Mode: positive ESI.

Scan(title="F1", selected_ion_mz=305.1498, charge_state="1+", peaks=[(84.0810,76,"C5H10N+"),(112.0753,71,"C6H10NO+"),(121.0285,73,"C7H5O2+"),(124.0758,252,"C7H10NO+"),(130.0651,81,"C9H8N+"),(136.0755,142,"C8H10NO+"),(138.0912,255,"C8H12NO+"),(164.0706,999,"C9H10NO2+"),(182.0815,607,"C9H12NO3+"),(198.1483,77),(208.0953,77),(215.0712,83,"C13H11O3+ (loss of C3H10N2O)"),(245.1281,91,"C14H17N2O2+ (loss of C2H4O2)"),(246.1121,75,"C14H16NO3+ (loss of C2H5NO)"),(259.1437,132,"C15H19N2O2+ (loss of CH2O2)"),(259.1798,225),(261.1351,76),(269.1557,71),(287.1373,365),(287.1671,134),(288.1213,94),(305.1480,740,"C16H21N2O4+ (precursor)")])
Call: Best ion formula, uncertain: C16H21N2O4+. This scan alone may not settle the call. Retention 599 s.

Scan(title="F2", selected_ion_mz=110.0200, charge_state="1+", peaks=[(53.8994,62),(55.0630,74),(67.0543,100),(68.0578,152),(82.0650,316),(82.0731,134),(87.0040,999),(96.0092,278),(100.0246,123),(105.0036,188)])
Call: Likely magnesium adduct ion: MgC2H4N3O+. This scan alone may not settle the call. Retention 593 s.

Scan(title="F3", selected_ion_mz=291.1696, charge_state="1+", peaks=[(55.0546,103,"C4H7+"),(83.0855,272,"C6H11+"),(126.0913,999,"C7H12NO+"),(166.0863,284,"C9H12NO2+"),(291.1697,234,"C16H23N2O3+ (precursor)")])
Call: Best ion formula, uncertain: C16H23N2O3+. Retention 629 s.

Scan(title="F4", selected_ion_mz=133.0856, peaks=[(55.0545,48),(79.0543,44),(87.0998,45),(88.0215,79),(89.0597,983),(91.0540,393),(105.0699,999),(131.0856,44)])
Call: The ion is C6H13O3+. Possibly formed in the source. Retention 613 s.

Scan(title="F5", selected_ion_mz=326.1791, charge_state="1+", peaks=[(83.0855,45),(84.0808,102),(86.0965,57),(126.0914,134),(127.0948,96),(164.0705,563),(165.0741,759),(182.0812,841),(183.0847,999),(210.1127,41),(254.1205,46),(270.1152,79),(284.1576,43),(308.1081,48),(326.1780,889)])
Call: Low-mass fragments fit 126.0914 C7H12NO+, 86.0965 C5H12N+, 84.0808 C5H10N+. Retention 599 s.

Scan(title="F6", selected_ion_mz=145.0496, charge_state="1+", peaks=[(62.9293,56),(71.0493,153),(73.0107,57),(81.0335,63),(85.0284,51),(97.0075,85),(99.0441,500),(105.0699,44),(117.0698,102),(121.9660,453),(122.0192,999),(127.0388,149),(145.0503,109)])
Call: The ion is C6H9O4+. Retention 628 s.

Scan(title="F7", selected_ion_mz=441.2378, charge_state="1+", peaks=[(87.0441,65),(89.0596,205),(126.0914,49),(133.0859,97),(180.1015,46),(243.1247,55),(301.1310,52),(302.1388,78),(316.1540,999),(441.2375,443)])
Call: Ranked ion formulas (unconfirmed): C25H33N2O5+ (score 0.75, explains 100%). Under C25H33N2O5+: fragments: 316.1540 C18H22NO4+, 302.1388 C17H20NO4+, 180.1015 C10H14NO2+, 126.0914 C7H12NO+, 87.0441 C4H7O2+. Retention 594 s.

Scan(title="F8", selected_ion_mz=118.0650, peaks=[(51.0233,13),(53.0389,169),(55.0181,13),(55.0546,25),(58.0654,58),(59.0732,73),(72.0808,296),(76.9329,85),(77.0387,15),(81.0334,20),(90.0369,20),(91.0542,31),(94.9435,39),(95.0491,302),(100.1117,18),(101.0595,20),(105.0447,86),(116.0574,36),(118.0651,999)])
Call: The ion is C8H8N+. Retention 606 s.

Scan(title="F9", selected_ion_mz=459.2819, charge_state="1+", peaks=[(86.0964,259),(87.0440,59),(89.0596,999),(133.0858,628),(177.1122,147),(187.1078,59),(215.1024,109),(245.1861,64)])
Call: Low-mass fragments fit 133.0858 C6H13O3+, 89.0596 C4H9O2+, 87.0440 C4H7O2+, 86.0964 C5H12N+. Retention 608 s.

Scan(title="F10", selected_ion_mz=235.1073, charge_state="1+", peaks=[(147.0915,22,"C9H11N2+ (loss of C3H4O3)"),(189.1022,57,"C11H13N2O+ (loss of CH2O2)"),(191.0814,224,"C10H11N2O2+ (loss of C2H4O)"),(217.0970,397,"C12H13N2O2+ (loss of H2O)"),(235.1075,999,"C12H15N2O3+ (precursor)")])
Call: Tentatively 4-(2-hydroxyethyl)-6,7-dimethyl-1H-quinoxaline-2,3-dione, Cc1cc2[nH]c(=O)c(=O)n(CCO)c2cc1C (C12H14N2O3, [M+H]+). Retention 615 s.
Structure candidates for C12H14N2O3 [M+H]+, most likely first: 4-(2-hydroxyethyl)-6,7-dimethyl-1H-quinoxaline-2,3-dione, Cc1cc2[nH]c(=O)c(=O)n(CCO)c2cc1C, p=0.55 | none of these, p=0.45

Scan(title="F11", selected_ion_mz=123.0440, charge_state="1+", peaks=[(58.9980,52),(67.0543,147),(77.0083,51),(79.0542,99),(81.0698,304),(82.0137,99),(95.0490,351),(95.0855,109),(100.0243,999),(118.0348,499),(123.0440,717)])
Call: Ion C7H7O2+, likely [M+H]+ of C7H6O2; structure open. Retention 620 s.

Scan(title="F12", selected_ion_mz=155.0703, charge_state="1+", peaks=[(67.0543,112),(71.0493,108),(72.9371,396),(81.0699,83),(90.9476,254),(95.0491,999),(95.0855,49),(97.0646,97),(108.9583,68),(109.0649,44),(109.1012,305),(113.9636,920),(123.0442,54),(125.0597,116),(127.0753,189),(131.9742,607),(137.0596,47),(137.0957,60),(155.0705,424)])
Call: The ion is C8H11O3+. Much of the strong signal is not assigned to this ion. Retention 599 s.

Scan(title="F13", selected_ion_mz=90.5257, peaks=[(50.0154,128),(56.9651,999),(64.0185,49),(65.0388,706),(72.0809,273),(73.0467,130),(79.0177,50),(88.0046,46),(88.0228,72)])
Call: Unknown. Retention 597 s.

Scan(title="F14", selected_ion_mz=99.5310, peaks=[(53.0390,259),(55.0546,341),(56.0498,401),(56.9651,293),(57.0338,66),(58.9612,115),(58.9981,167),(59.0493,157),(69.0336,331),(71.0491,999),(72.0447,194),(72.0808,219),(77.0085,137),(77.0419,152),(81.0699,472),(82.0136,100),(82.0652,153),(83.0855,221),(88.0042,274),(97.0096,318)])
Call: Unknown. Retention 606 s.

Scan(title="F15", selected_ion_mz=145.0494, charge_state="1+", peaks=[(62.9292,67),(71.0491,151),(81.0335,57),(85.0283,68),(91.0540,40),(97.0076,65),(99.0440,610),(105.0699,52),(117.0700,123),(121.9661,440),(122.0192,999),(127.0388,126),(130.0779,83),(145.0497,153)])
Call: The ion is C6H9O4+. Possibly formed in the source. Retention 617 s.

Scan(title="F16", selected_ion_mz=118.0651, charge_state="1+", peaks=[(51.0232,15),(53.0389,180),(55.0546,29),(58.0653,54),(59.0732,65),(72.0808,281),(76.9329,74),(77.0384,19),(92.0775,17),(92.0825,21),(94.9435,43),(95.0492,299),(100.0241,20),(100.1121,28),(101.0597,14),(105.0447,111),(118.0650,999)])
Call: The ion is C8H8N+. Retention 632 s.

Scan(title="F17", selected_ion_mz=360.2113, peaks=[(86.0963,245,"C5H12N+"),(126.0911,52,"C7H12NO+"),(132.1019,62,"C6H14NO2+"),(183.1134,47,"C9H15N2O2+"),(201.1233,999,"C9H17N2O3+"),(229.1180,218,"C10H17N2O4+")])
Call: [M+H]+ of C16H29N3O6; a weak lead is Asp-Ile-Ile, CCC(C)C(NC(=O)C(NC(=O)C(N)CC(=O)O)C(C)CC)C(=O)O or something close to it. Retention 595 s.

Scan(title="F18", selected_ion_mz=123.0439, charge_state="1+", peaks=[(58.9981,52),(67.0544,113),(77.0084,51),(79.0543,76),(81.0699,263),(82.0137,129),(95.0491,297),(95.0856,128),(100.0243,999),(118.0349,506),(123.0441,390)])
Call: Ion C7H7O2+, likely [M+H]+ of C7H6O2; structure open. Much of the strong signal is not assigned to this ion. Retention 630 s.

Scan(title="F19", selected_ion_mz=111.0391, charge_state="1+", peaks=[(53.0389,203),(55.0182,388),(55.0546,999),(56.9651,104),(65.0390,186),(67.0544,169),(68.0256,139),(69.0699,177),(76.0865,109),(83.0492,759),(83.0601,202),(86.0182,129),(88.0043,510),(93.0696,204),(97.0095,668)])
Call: No confident match or formula. Retention 592 s.

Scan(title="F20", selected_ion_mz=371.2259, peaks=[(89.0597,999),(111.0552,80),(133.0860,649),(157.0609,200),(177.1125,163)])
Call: Ranked ion formulas (unconfirmed): C16H35O9+ (score 0.10, explains 61%). Low-mass fragments fit 157.0609 C6H9N2O3+, 133.0860 C6H13O3+, 111.0552 C5H7N2O+, 89.0597 C4H9O2+. Retention 586 s.

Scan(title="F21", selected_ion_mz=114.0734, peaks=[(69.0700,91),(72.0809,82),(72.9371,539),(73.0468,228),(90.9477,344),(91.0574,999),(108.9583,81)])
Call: No confident match or formula. Retention 587 s.

Scan(title="F22", selected_ion_mz=450.2589, charge_state="1+", peaks=[(293.1495,159,"C15H21N2O4+"),(294.1571,651,"C15H22N2O4+•"),(307.1624,43),(418.2333,999,"C22H32N3O5+ (loss of CH4O)"),(450.2596,749,"C23H36N3O6+ (precursor)")])
Call: Best ion formula, uncertain: C23H36N3O6+. This scan alone may not settle the call. Retention 616 s.

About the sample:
Organism or sample type: Homo sapiens
Material: stool
Method: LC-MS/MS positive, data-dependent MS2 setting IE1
Extract: wet
Treatment: vegan diet
Project: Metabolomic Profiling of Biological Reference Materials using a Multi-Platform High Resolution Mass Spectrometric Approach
Tags: Metabolomics, Biofluid
